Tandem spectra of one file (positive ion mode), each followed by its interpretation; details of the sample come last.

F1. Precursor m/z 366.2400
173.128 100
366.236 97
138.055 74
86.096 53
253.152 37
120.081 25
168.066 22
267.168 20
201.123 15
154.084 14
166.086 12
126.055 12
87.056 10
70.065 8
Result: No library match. Formula: undetermined. By mass alone: 173.128 C8H17N2O2+, 168.066 C8H10NO3+, 166.086 C9H12NO2+, 138.055 C7H8NO2+, 126.055 C6H8NO2+, 120.081 C8H10N+, 87.056 C3H7N2O+, 86.096 C5H12N+, 70.065 C4H8N+. Commonly read as 120.081 (phenylalanine immonium), 86.096 (leucine or isoleucine immonium), though other structures fit. It comes off at 2.9 min.

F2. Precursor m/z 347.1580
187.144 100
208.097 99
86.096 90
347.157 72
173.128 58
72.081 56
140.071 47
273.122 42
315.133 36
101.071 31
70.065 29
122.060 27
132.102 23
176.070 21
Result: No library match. Formula: undetermined. Neutral losses: CH4O to 315.133. By mass alone: 173.128 C8H17N2O2+, 140.071 C7H10NO2+, 132.102 C6H14NO2+, 122.060 C7H8NO+, 101.071 C4H9N2O+, 86.096 C5H12N+, 72.081 C4H10N+, 70.065 C4H8N+. Commonly read as 86.096 (leucine or isoleucine immonium), 70.065 (proline immonium), though other structures fit. It comes off at 2.9 min.

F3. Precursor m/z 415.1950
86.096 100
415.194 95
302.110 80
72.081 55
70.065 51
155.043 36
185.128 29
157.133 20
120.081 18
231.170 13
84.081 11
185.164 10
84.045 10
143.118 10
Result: C19H28N4NaO5+; most likely C19H28N4O5 as [M+Na]+. No structure assigned. It comes off at 3.0 min.
Assigned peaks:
  70.065 = C4H8N+
  72.081 = C4H10N+
  84.045 = C4H6NO+
  84.081 = C5H10N+
  86.096 = C5H12N+
  120.081 = C8H10N+
  143.118 = C7H15N2O+
  155.043 = C4H8N2NaO3+
  157.133 = C8H17N2O+
  185.128 = C9H17N2O2+
  185.164 = C10H21N2O+
  231.170 = C11H23N2O3+
  302.110 = C13H17N3NaO4+
  415.194 = C19H28N4NaO5+ (precursor)

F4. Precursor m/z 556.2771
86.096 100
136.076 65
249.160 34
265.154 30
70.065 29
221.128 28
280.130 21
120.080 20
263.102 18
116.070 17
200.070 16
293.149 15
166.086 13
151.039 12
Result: Tentative composition C28H38N5O7+. This spectrum alone may not be enough to confirm it. It comes off at 3.0 min.
Assigned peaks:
  70.065 = C4H8N+
  86.096 = C5H12N+
  116.070 = C5H10NO2+
  120.080 = C8H10N+
  136.076 = C8H10NO+
  151.039 = C8H7O3+
  166.086 = C9H12NO2+
  200.070 = C12H10NO2+
  221.128 = C12H17N2O2+
  249.160 = C14H21N2O2+
  263.102 = C13H15N2O4+
  265.154 = C14H21N2O3+
  280.130 = C13H18N3O4+
  293.149 = C15H21N2O4+

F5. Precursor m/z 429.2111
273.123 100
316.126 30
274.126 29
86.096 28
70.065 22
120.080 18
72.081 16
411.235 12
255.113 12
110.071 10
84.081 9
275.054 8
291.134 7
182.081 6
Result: C20H30N4NaO5+; most likely C20H30N4O5 as [M+Na]+. No structure assigned. This scan alone may not settle the call. It comes off at 3.1 min.
Assigned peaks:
  70.065 = C4H8N+
  72.081 = C4H10N+
  84.081 = C5H10N+
  86.096 = C5H12N+
  110.071 = C5H8N3+
  120.080 = C8H10N+
  182.081 = C9H12NO3+
  255.113 = C15H15N2O2+
  273.123 = C15H17N2O3+
  316.126 = C14H19N3NaO4+

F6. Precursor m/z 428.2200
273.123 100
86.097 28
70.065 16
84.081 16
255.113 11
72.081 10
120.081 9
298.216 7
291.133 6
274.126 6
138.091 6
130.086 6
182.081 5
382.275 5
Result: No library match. Formula: undetermined. By mass alone: 138.091 C8H12NO+, 130.086 C6H12NO2+, 120.081 C8H10N+, 86.097 C5H12N+, 84.081 C5H10N+, 72.081 C4H10N+, 70.065 C4H8N+. Commonly read as 86.097 (leucine or isoleucine immonium), 84.081 (lysine or pipecolate immonium), 70.065 (proline immonium), though other structures fit. It comes off at 3.1 min.

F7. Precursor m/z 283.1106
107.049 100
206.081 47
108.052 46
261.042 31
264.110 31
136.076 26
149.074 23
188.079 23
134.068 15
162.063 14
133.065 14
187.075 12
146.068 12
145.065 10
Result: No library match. Tentative formulas, best first: C13H19N2O3S+ (70% of fragment height). By mass alone: 136.076 C8H10NO+, 107.049 C7H7O+. Commonly read as 136.076 (tyrosine immonium), though other structures fit. It comes off at 3.3 min.

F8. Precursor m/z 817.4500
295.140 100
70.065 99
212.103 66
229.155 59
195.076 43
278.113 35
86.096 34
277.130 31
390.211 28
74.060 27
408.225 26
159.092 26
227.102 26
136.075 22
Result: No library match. Formula: undetermined. By mass alone: 159.092 C10H11N2+, 136.075 C8H10NO+, 86.096 C5H12N+, 74.060 C3H8NO+, 70.065 C4H8N+. Commonly read as 159.092 (tryptophan immonium), 136.075 (tyrosine immonium), 86.096 (leucine or isoleucine immonium), though other structures fit. It comes off at 3.4 min.

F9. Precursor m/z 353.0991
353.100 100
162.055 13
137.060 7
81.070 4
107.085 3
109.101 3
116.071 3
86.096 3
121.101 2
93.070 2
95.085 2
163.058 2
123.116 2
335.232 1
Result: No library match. Tentative formulas, best first: C16H21N2O3S2+ (96% of fragment height). By mass alone: 123.116 C9H15+, 121.101 C9H13+, 116.071 C5H10NO2+, 109.101 C8H13+, 107.085 C8H11+, 95.085 C7H11+, 93.070 C7H9+, 86.096 C5H12N+, 81.070 C6H9+. Commonly read as 86.096 (leucine or isoleucine immonium), though other structures fit. It comes off at 3.4 min.

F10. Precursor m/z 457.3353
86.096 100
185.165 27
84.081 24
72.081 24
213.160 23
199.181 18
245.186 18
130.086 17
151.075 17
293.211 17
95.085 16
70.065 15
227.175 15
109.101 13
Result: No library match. Formula: undetermined. By mass alone: 130.086 C6H12NO2+, 109.101 C8H13+, 95.085 C7H11+, 86.096 C5H12N+, 84.081 C5H10N+, 72.081 C4H10N+, 70.065 C4H8N+. Commonly read as 86.096 (leucine or isoleucine immonium), 84.081 (lysine or pipecolate immonium), 70.065 (proline immonium), though other structures fit. It comes off at 3.5 min.

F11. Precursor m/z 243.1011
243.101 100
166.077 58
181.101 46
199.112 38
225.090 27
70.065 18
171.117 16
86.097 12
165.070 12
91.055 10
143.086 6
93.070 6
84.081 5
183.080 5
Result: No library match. Formula: undetermined. Neutral losses: H2O to 225.090, CO2 to 199.112. By mass alone: 171.117 C13H15+, 143.086 C11H11+, 93.070 C7H9+, 91.055 C7H7+, 86.097 C5H12N+, 84.081 C5H10N+, 70.065 C4H8N+. Commonly read as 91.055 (benzyl or tropylium), 86.097 (leucine or isoleucine immonium), 70.065 (proline immonium), though other structures fit. It comes off at 3.5 min.

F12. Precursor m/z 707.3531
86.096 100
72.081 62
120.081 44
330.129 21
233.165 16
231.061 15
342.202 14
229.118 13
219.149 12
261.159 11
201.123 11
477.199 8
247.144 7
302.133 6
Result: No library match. Formula: undetermined. By mass alone: 120.081 C8H10N+, 86.096 C5H12N+, 72.081 C4H10N+. Commonly read as 120.081 (phenylalanine immonium), 86.096 (leucine or isoleucine immonium), though other structures fit. It comes off at 3.6 min.

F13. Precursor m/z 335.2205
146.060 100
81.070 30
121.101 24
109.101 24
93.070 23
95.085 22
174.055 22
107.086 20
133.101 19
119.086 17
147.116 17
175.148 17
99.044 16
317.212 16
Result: C20H31O4+; most likely C20H30O4 as [M+H]+. No structure assigned. It comes off at 3.8 min.
Assigned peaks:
  81.070 = C6H9+
  93.070 = C7H9+
  95.085 = C7H11+
  99.044 = C5H7O2+
  107.086 = C8H11+
  109.101 = C8H13+
  119.086 = C9H11+
  121.101 = C9H13+
  133.101 = C10H13+
  147.116 = C11H15+
  175.148 = C13H19+

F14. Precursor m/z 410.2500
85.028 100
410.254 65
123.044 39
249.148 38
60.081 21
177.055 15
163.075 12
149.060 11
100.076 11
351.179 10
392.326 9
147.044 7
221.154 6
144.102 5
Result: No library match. Formula: undetermined. By mass alone: 123.044 C7H7O2+, 100.076 C5H10NO+, 85.028 C4H5O2+, 60.081 C3H10N+. Commonly read as 85.028 (the acylcarnitine marker), though other structures fit. It comes off at 3.8 min.

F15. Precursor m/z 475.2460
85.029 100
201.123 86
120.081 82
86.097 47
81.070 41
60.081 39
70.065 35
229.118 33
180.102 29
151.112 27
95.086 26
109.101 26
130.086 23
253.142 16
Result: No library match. Tentative formulas, best first: C22H39N2O7S+ (100% of fragment height). Under C22H39N2O7S+: assigned ions: 253.142 C14H21O4+, 229.118 C10H17N2O4+, 201.123 C9H17N2O3+, 180.102 C10H14NO2+, 151.112 C10H15O+, 130.086 C6H12NO2+, 120.081 C8H10N+, 109.101 C8H13+, 95.086 C7H11+, 86.097 C5H12N+, 85.029 C4H5O2+, 81.070 C6H9+, 70.065 C4H8N+, 60.081 C3H10N+. It comes off at 3.8 min.

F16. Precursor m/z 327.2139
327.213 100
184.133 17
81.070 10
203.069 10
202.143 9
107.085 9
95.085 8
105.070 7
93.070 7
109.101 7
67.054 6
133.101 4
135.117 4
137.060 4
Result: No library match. Formula: undetermined. By mass alone: 135.117 C10H15+, 133.101 C10H13+, 109.101 C8H13+, 107.085 C8H11+, 105.070 C8H9+, 95.085 C7H11+, 93.070 C7H9+, 81.070 C6H9+, 67.054 C5H7+. It comes off at 3.8 min.

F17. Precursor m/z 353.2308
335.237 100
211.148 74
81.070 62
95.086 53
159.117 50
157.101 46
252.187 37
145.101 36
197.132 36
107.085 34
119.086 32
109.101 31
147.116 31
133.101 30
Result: Tentative composition C20H33O5+. This ion alone may not settle the call. It comes off at 3.9 min.
Assigned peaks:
  81.070 = C6H9+
  95.086 = C7H11+
  107.085 = C8H11+
  109.101 = C8H13+
  119.086 = C9H11+
  133.101 = C10H13+
  145.101 = C11H13+
  147.116 = C11H15+
  157.101 = C12H13+
  159.117 = C12H15+
  252.187 = C19H24+•

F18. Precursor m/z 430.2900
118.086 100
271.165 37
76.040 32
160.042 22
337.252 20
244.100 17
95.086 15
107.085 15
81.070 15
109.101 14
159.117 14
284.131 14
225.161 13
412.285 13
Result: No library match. Tentative formulas, best first: C21H40N3O6+ (64% of fragment height). By mass alone: 159.117 C12H15+, 118.086 C5H12NO2+, 109.101 C8H13+, 107.085 C8H11+, 95.086 C7H11+, 81.070 C6H9+, 76.040 C2H6NO2+. It comes off at 4.1 min.

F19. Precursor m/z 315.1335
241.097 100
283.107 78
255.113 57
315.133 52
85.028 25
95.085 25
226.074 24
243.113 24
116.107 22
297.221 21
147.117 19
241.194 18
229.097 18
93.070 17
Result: C17H19N2O4+; most likely C17H18N2O4 as [M+H]+. No structure assigned. It comes off at 4.1 min.
Candidates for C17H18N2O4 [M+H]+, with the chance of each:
  DMCM, CCc1c(C(=O)OC)ncc2[nH]c3cc(OC)c(OC)cc3c12 30%
  COC(=O)C=C1c2[nH]c3cc(OC)ccc3c2CCN1C(C)=O 24%
  COC(=O)CCc1ncc(OC)c2c1[nH]c1c(OC)cccc12 (in silico) 4%
  something else 42%
Assigned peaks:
  85.028 = C4H5O2+
  93.070 = C7H9+
  95.085 = C7H11+
  147.117 = C11H15+
  226.074 = C13H10N2O2+•
  229.097 = C13H13N2O2+
  241.097 = C14H13N2O2+
  243.113 = C14H15N2O2+
  255.113 = C15H15N2O2+
  283.107 = C16H15N2O3+
  315.133 = C17H19N2O4+ (precursor)

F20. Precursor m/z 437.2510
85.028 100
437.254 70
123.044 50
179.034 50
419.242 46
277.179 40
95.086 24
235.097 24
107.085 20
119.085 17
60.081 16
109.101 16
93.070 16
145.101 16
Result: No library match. Formula: undetermined. Neutral losses: H2O to 419.242. By mass alone: 145.101 C11H13+, 123.044 C7H7O2+, 119.085 C9H11+, 109.101 C8H13+, 107.085 C8H11+, 95.086 C7H11+, 93.070 C7H9+, 85.028 C4H5O2+, 60.081 C3H10N+. Commonly read as 85.028 (the acylcarnitine marker), though other structures fit. It comes off at 4.3 min.

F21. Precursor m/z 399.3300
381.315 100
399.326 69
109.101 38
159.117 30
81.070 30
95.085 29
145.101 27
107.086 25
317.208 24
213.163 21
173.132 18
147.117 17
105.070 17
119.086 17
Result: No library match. Formula: undetermined. By mass alone: 173.132 C13H17+, 159.117 C12H15+, 147.117 C11H15+, 145.101 C11H13+, 119.086 C9H11+, 109.101 C8H13+, 107.086 C8H11+, 105.070 C8H9+, 95.085 C7H11+, 81.070 C6H9+. It comes off at 4.4 min.

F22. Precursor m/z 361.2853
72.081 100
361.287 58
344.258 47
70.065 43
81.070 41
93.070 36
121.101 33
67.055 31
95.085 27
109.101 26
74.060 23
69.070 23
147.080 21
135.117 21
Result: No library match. Tentative formulas, best first: C22H37N2O2+ (100% of fragment height). The first would be C22H36N2O2 as [M+H]+. Under C22H37N2O2+: assigned ions: 344.258 C22H34NO2+, 147.080 C10H11O+, 135.117 C10H15+, 121.101 C9H13+, 109.101 C8H13+, 95.085 C7H11+, 93.070 C7H9+, 81.070 C6H9+, 74.060 C3H8NO+, 72.081 C4H10N+, 70.065 C4H8N+, 69.070 C5H9+, 67.055 C5H7+. It comes off at 4.5 min.

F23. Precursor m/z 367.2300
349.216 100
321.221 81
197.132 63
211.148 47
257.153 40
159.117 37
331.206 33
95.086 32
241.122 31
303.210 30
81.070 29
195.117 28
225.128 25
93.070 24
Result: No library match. Formula: undetermined. By mass alone: 159.117 C12H15+, 95.086 C7H11+, 93.070 C7H9+, 81.070 C6H9+. It comes off at 4.5 min.

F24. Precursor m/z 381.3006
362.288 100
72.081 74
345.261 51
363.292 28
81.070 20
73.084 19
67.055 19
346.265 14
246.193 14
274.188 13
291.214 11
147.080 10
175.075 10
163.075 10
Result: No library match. Formula: undetermined. By mass alone: 81.070 C6H9+, 72.081 C4H10N+, 67.055 C5H7+. It comes off at 4.6 min.

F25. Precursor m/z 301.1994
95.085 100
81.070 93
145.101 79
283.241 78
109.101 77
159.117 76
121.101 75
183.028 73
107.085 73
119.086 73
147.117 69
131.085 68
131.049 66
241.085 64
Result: Tentative composition C16H29O5+. This scan alone may not settle the call. It comes off at 4.6 min.
Assigned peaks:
  81.070 = C6H9+
  95.085 = C7H11+
  107.085 = C8H11+
  109.101 = C8H13+
  119.086 = C9H11+
  121.101 = C9H13+
  131.049 = C9H7O+
  131.085 = C10H11+
  145.101 = C11H13+
  147.117 = C11H15+
  159.117 = C12H15+

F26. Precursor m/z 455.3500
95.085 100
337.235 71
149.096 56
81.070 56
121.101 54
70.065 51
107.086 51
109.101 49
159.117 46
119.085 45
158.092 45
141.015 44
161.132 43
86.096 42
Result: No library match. Formula: undetermined. By mass alone: 161.132 C12H17+, 159.117 C12H15+, 158.092 C6H12N3O2+, 149.096 C10H13O+, 121.101 C9H13+, 119.085 C9H11+, 109.101 C8H13+, 107.086 C8H11+, 95.085 C7H11+, 86.096 C5H12N+, 81.070 C6H9+, 70.065 C4H8N+. Commonly read as 86.096 (leucine or isoleucine immonium), 70.065 (proline immonium), though other structures fit. It comes off at 4.9 min.

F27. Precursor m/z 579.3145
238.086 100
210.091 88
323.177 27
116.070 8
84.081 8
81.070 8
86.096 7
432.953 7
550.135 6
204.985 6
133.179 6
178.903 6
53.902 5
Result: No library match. Formula: undetermined. By mass alone: 116.070 C5H10NO2+, 86.096 C5H12N+, 84.081 C5H10N+, 81.070 C6H9+. It comes off at 5.0 min.

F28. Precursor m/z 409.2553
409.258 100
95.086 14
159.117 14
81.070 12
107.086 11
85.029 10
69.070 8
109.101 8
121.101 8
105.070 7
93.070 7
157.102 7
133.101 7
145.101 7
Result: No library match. Formula: undetermined. By mass alone: 159.117 C12H15+, 157.102 C12H13+, 145.101 C11H13+, 133.101 C10H13+, 121.101 C9H13+, 109.101 C8H13+, 107.086 C8H11+, 105.070 C8H9+, 95.086 C7H11+, 93.070 C7H9+, 85.029 C4H5O2+, 81.070 C6H9+, 69.070 C5H9+. It comes off at 5.1 min.

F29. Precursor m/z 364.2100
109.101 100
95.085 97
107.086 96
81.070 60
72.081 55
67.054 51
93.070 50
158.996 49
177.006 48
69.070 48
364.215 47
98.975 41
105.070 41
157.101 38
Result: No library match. Tentative formulas, best first: C20H30NO5+ (85% of fragment height). By mass alone: 157.101 C12H13+, 109.101 C8H13+, 107.086 C8H11+, 105.070 C8H9+, 95.085 C7H11+, 93.070 C7H9+, 81.070 C6H9+, 72.081 C4H10N+, 69.070 C5H9+, 67.054 C5H7+. It comes off at 5.2 min.

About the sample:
Organism: Homo sapiens
Mass spectrometer: Q Exactive
Preparation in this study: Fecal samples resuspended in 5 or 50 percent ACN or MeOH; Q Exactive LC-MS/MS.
Sample: material: feces; extract: 50% methanol
Project: Fecal characterization test dataset
MassIVE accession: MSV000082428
